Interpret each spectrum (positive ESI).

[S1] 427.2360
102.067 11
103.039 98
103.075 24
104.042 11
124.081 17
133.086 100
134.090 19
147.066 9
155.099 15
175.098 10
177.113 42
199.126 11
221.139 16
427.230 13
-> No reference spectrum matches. Formula: undetermined. Small ions: 103.039 C4H7O3+. Observed at 4.8 min.

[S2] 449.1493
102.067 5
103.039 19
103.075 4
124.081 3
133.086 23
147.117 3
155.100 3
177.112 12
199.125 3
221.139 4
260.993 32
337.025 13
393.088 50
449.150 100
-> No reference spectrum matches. Formula: undetermined. Mass differences fit C4H8 to 393.088. Small ions: 103.039 C4H7O3+. Observed at 4.9 min.

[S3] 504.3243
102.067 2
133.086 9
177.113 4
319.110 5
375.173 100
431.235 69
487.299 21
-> Ion formula probably C29H47NO4P+. Estimated probability 0.59. Observed at 5.0 min.
Peaks:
m/z 319.110 C17H20O4P+
m/z 375.173 C21H28O4P+
m/z 431.235 C25H36O4P+ (C4H11N lost)
m/z 487.299 C29H44O4P+ (NH3 lost)
Candidates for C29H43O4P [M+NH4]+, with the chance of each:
CC(C)(C)c1cc2c(c(C(C)(C)C)c1)OP(=O)(O)Oc1c(cc(C(C)(C)C)cc1C(C)(C)C)C2: 0.47
something else: 0.53

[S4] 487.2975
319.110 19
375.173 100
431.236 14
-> [M+H]+ of C29H43O4P; best candidate, uncertain: CC(C)(C)c1cc2c(c(C(C)(C)C)c1)OP(=O)(O)Oc1c(cc(C(C)(C)C)cc1C(C)(C)C)C2. Estimated probability 0.54. Observed at 5.2 min.
Peaks:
m/z 319.110 C17H20O4P+
m/z 375.173 C21H28O4P+
m/z 431.236 C25H36O4P+ (C4H8 lost)
Candidates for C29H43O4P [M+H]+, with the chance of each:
CC(C)(C)c1cc2c(c(C(C)(C)C)c1)OP(=O)(O)Oc1c(cc(C(C)(C)C)cc1C(C)(C)C)C2: 0.54
CC(C)(C)c1ccc2c(C(C)(C)C)c1Cc1c(C(C)(C)C)ccc(c1C(C)(C)C)OP(=O)(O)O2: 0.04
COP1(=O)Oc2c(cc(C(C)(C)C)cc2C(C)(C)C)-c2cc(C(C)(C)C)cc(C(C)(C)C)c2O1: 0.04
CC(C)(C)c1cc2c(c(C(C)(C)C)c1)Cc1c(cc(C(C)(C)C)cc1C(C)(C)C)OP(=O)(O)O2: 0.04
something else: 0.34

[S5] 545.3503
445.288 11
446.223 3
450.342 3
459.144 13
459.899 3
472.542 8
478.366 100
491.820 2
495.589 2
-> Ion formula probably C31H50N2O4P+. Another ion of the same compound would help confirm this. Some main peaks are unassigned, so the spectrum may be mixed. Observed at 5.4 min.

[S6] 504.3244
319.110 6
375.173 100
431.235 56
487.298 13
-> Ion formula probably C29H47NO4P+. Estimated probability 0.59. Observed at 5.5 min.
Peaks:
m/z 319.110 C17H20O4P+
m/z 375.173 C21H28O4P+
m/z 431.235 C25H36O4P+ (C4H11N lost)
m/z 487.298 C29H44O4P+ (NH3 lost)
Candidates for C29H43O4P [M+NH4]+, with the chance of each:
CC(C)(C)c1cc2c(c(C(C)(C)C)c1)OP(=O)(O)Oc1c(cc(C(C)(C)C)cc1C(C)(C)C)C2: 0.47
something else: 0.53

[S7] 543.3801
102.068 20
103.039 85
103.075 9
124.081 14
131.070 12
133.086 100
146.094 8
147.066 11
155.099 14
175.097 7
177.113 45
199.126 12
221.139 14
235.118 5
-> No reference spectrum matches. Candidate ion formulas, none certain: C30H56O6P+, score 0.74. Top candidate: [M+H]+ of C30H55O6P. Under C30H56O6P+: fragment formulas: 131.070 C6H11O3+, 103.075 C5H11O2+, 103.039 C4H7O3+. Observed at 5.6 min.

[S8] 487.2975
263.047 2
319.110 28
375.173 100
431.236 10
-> [M+H]+ of C29H43O4P; best candidate, uncertain: CC(C)(C)c1cc2c(c(C(C)(C)C)c1)OP(=O)(O)Oc1c(cc(C(C)(C)C)cc1C(C)(C)C)C2. Estimated probability 0.54. Observed at 5.9 min.
Peaks:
m/z 319.110 C17H20O4P+
m/z 375.173 C21H28O4P+
m/z 431.236 C25H36O4P+ (C4H8 lost)
Candidates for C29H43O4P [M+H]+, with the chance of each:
CC(C)(C)c1cc2c(c(C(C)(C)C)c1)OP(=O)(O)Oc1c(cc(C(C)(C)C)cc1C(C)(C)C)C2: 0.54
CC(C)(C)c1ccc2c(C(C)(C)C)c1Cc1c(C(C)(C)C)ccc(c1C(C)(C)C)OP(=O)(O)O2: 0.04
COP1(=O)Oc2c(cc(C(C)(C)C)cc2C(C)(C)C)-c2cc(C(C)(C)C)cc(C(C)(C)C)c2O1: 0.04
CC(C)(C)c1cc2c(c(C(C)(C)C)c1)Cc1c(cc(C(C)(C)C)cc1C(C)(C)C)OP(=O)(O)O2: 0.04
something else: 0.34

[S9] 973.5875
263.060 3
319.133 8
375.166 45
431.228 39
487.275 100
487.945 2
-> Ion formula probably C58H87O8P2+. A better scan would help confirm this. Estimated probability 0.82. Observed at 6.0 min.
Candidates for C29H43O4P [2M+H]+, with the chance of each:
CC(C)(C)c1cc2c(c(C(C)(C)C)c1)OP(=O)(O)Oc1c(cc(C(C)(C)C)cc1C(C)(C)C)C2: 0.30
something else: 0.70

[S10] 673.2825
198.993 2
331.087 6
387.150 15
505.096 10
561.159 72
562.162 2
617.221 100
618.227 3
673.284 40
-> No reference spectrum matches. Candidate ion formulas, none certain: C28H50O16P+, score 0.14. Mass differences fit C4H8 to 617.221. Observed at 6.8 min.

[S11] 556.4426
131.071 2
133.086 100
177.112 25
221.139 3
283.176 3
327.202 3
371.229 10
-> [M+NH4]+ of C28H58O9; a weak lead is Octaethylene glycol monododecyl ether, CCCCCCCCCCCCOCCOCCOCCOCCOCCOCCOCCOCCO or something close to it. Estimated probability 0.68. Observed at 6.9 min.
Peaks:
m/z 133.086 C6H13O3+
m/z 177.112 C8H17O4+
m/z 371.229 C16H35O9+
Candidates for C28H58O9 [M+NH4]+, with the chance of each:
Octaethylene glycol monododecyl ether, CCCCCCCCCCCCOCCOCCOCCOCCOCCOCCOCCOCCO: 0.68
something else: 0.32

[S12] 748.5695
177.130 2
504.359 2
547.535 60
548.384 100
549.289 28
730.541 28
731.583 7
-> Ion formula probably C37H80NO13+. What was isolated is the M+2 isotope of that ion. Observed at 7.1 min.

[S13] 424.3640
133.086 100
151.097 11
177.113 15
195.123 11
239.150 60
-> Likely Laureth-5, CCCCCCCCCCCCOCCOCCOCCOCCOCCO or a close isomer (C22H46O6, [M+NH4]+). Estimated probability 0.79. Observed at 7.2 min.
Peaks:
m/z 151.097 C6H15O4+
m/z 195.123 C8H19O5+
m/z 239.150 C10H23O6+
Candidates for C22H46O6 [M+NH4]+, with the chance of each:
Laureth-5, CCCCCCCCCCCCOCCOCCOCCOCCOCCO: 0.44
CCCCCCCCCCC(C)OCCOCCOCCOCCOCCO: 0.17
CCCCCCCCCC(CC)OCCOCCOCCOCCOCCO: 0.04
CCCCCCCC(CCCC)OCCOCCOCCOCCOCCO: 0.03
something else: 0.32

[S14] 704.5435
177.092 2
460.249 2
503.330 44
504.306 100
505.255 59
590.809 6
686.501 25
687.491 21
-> Ion formula probably C35H76NO12+. What was isolated is the M+2 isotope of that ion. Estimated probability 0.70. Observed at 7.3 min.

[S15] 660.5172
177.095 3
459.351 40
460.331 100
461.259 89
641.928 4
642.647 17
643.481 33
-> Ion formula probably C33H72NO11+. What was isolated is the M+2 isotope of that ion. Observed at 7.3 min.

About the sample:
Organism or sample type: Homo sapiens
MS platform: LTQ Velos ETD
Sample metadata: method: lipidomics LC-MS/MS positive mode; material: cerebrospinal fluid; clinical group: reference population (no known metabolic disease)
Title: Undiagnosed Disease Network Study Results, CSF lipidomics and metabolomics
